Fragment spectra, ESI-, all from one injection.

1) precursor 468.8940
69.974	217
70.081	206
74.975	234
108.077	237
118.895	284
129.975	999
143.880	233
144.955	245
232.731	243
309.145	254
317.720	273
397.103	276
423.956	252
Reads as inorganic or metal-containing ion. The spectrum may be mixed. RT = 4.5 min CE 35.

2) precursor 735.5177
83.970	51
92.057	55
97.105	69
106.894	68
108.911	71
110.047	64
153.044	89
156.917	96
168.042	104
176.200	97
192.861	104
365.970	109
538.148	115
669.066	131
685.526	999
Ranked ion formulas (unconfirmed): C39H77ClN2O6P- 0.17. RT = 5.5 min CE 35.

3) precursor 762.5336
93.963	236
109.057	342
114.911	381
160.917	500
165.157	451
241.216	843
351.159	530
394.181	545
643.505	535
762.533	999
Ion formula probably C41H78O10P-. The selected precursor is its M+1 isotope peak. RT = 6.4 min CE 35.

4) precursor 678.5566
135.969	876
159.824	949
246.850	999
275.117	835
Reads as inorganic or metal-containing ion. RT = 8.7 min CE 35.

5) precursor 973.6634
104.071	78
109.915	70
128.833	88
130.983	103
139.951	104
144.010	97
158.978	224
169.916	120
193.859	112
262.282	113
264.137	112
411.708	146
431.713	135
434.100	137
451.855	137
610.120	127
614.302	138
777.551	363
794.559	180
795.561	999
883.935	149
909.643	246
Neutral losses: CH2O2 + H2O to 909.643. RT = 9.7 min CE 35.

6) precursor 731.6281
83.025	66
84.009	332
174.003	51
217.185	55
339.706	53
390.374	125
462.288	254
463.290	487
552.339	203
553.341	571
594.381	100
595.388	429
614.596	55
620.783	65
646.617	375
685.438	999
No confident match or formula. RT = 9.8 min CE 35.

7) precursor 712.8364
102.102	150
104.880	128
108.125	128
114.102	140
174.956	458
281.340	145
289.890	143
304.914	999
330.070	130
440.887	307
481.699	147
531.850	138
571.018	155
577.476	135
No annotation. RT = 11.8 min CE 35.

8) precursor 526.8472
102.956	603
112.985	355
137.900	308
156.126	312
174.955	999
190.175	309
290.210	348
Reads as inorganic or metal-containing ion. The spectrum may be mixed. RT = 12.1 min CE 35.

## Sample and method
Organism or sample type: Homo sapiens
Acquired on: Obitrap ID-X Tribrid
Material: tibial bone
Time: 2-10 days (fresh, pre-placement)
Clinical group: deceased body donor
Decomposition stage: Fresh
Method: HILIC, negative ESI, metabolomics
Dataset: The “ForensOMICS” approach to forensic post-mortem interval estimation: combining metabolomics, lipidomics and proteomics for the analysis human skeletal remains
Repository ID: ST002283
